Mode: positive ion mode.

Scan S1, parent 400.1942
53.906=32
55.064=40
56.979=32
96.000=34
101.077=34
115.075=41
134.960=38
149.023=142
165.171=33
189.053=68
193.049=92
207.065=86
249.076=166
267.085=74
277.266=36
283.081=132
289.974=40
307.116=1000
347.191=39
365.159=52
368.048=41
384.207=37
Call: Likely formula C19H26O8 ([M+NH4]+, ion C19H30NO8+). Retention time: 12.3 min.
Peaks:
- 115.075 = C6H11O2+
- 149.023 = C8H5O3+
- 189.053 = C11H9O3+
- 193.049 = C10H9O4+
- 207.065 = C11H11O4+
- 267.085 = C13H15O6+
- 283.081 = C13H15O7+
- 307.116 = C16H19O6+ (C3H11NO2 lost)
- 365.159 = C19H25O7+ (H2O + NH3 lost)

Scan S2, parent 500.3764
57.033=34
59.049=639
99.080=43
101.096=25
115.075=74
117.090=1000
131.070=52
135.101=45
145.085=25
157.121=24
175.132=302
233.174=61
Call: Likely PPG (8), CC(O)COC(C)COC(C)COC(C)COC(C)COC(C)COC(C)COC(C)CO (C24H50O9, [M+NH4]+). Likely class: Organooxygen compounds. Retention time: 12.4 min.
Structure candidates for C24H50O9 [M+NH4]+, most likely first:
- 71% PPG (8), CC(O)COC(C)COC(C)COC(C)COC(C)COC(C)COC(C)COC(C)CO
- 6% CC(O)COC(C)COC(C)COC(C)COCC(C)OCC(C)OCC(C)OCC(C)O
- 23% other
Peaks:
- 59.049 = C3H7O+
- 99.080 = C6H11O+
- 115.075 = C6H11O2+
- 117.090 = C6H13O2+
- 131.070 = C6H11O3+
- 135.101 = C6H15O3+
- 175.132 = C9H19O3+
- 233.174 = C12H25O4+

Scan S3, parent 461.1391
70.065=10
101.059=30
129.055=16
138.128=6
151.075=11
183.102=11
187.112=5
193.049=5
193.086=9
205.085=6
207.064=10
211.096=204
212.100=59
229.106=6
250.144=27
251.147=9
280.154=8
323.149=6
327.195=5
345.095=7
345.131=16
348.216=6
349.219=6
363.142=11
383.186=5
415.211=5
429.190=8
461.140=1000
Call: Tentative composition C21H26NaO10+. This scan alone may not settle the call. Retention time: 12.4 min.
Peaks:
- 101.059 = C5H9O2+
- 129.055 = C6H9O3+
- 151.075 = C9H11O2+
- 193.086 = C11H13O3+
- 207.064 = C11H11O4+
- 211.096 = C11H15O4+
- 363.142 = C19H23O7+ (C2H3NaO3 lost)
- 461.140 = C21H26NaO10+ precursor

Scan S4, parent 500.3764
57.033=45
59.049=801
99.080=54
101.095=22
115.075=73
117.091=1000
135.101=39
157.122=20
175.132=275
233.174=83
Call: Likely PPG (8), CC(O)COC(C)COC(C)COC(C)COC(C)COC(C)COC(C)COC(C)CO (C24H50O9, [M+NH4]+). Likely class: Organooxygen compounds. Retention time: 12.5 min.
Structure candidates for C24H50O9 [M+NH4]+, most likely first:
- 72% PPG (8), CC(O)COC(C)COC(C)COC(C)COC(C)COC(C)COC(C)COC(C)CO
- 6% CC(O)COC(C)COC(C)COC(C)COCC(C)OCC(C)OCC(C)OCC(C)O
- 22% other
Peaks:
- 57.033 = C3H5O+
- 59.049 = C3H7O+
- 99.080 = C6H11O+
- 115.075 = C6H11O2+
- 117.091 = C6H13O2+
- 175.132 = C9H19O3+
- 233.174 = C12H25O4+

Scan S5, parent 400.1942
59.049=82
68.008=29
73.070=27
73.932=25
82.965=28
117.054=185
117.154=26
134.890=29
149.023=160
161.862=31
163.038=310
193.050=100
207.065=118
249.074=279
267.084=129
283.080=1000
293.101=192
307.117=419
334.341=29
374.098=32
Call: Likely formula C19H26O8 ([M+NH4]+, ion C19H30NO8+). Retention time: 12.5 min.
Peaks:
- 59.049 = C3H7O+
- 117.054 = C5H9O3+
- 149.023 = C8H5O3+
- 163.038 = C9H7O3+
- 193.050 = C10H9O4+
- 207.065 = C11H11O4+
- 267.084 = C13H15O6+
- 283.080 = C13H15O7+
- 307.117 = C16H19O6+ (C3H11NO2 lost)

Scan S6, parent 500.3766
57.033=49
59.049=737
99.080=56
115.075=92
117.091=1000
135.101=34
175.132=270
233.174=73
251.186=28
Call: Likely PPG (8), CC(O)COC(C)COC(C)COC(C)COC(C)COC(C)COC(C)COC(C)CO (C24H50O9, [M+NH4]+). Likely class: Organooxygen compounds. Retention time: 12.6 min.
Structure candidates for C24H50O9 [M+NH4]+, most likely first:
- 72% PPG (8), CC(O)COC(C)COC(C)COC(C)COC(C)COC(C)COC(C)COC(C)CO
- 6% CC(O)COC(C)COC(C)COC(C)COCC(C)OCC(C)OCC(C)OCC(C)O
- 22% other
Peaks:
- 57.033 = C3H5O+
- 59.049 = C3H7O+
- 99.080 = C6H11O+
- 115.075 = C6H11O2+
- 117.091 = C6H13O2+
- 175.132 = C9H19O3+
- 233.174 = C12H25O4+

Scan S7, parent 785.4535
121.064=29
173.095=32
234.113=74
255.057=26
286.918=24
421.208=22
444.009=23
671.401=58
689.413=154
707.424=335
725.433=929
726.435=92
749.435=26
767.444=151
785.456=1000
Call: Mass differences fit H2O to 767.444, C2H4O2 to 725.433. Retention time: 12.6 min.

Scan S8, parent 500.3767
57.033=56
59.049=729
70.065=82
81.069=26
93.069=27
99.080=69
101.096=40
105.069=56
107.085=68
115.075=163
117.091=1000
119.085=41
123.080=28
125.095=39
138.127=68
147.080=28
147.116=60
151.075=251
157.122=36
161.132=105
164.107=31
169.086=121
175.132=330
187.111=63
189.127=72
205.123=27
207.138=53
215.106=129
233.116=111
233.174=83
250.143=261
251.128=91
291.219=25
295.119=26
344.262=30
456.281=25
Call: Tentative composition C24H54NO9+. Likely class: Organooxygen compounds. Retention time: 12.7 min.
Peaks:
- 57.033 = C3H5O+
- 59.049 = C3H7O+
- 99.080 = C6H11O+
- 101.096 = C6H13O+
- 105.069 = C8H9+
- 107.085 = C8H11+
- 115.075 = C6H11O2+
- 117.091 = C6H13O2+
- 119.085 = C9H11+
- 147.116 = C11H15+
- 151.075 = C9H11O2+
- 161.132 = C12H17+
- 169.086 = C9H13O3+
- 175.132 = C9H19O3+
- 187.111 = C13H15O+
- 189.127 = C13H17O+
- 207.138 = C13H19O2+
- 215.106 = C14H15O2+
- 233.116 = C14H17O3+
- 233.174 = C12H25O4+
- 250.143 = C14H20NO3+
- 251.128 = C14H19O4+

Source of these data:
Source given for the study: environmental samples
Instrument: LTQ Orbitrap Elite
Sample: extract: solid phase extraction, PPL 200 mg; material: bulk seawater dissolved organic matter
Title: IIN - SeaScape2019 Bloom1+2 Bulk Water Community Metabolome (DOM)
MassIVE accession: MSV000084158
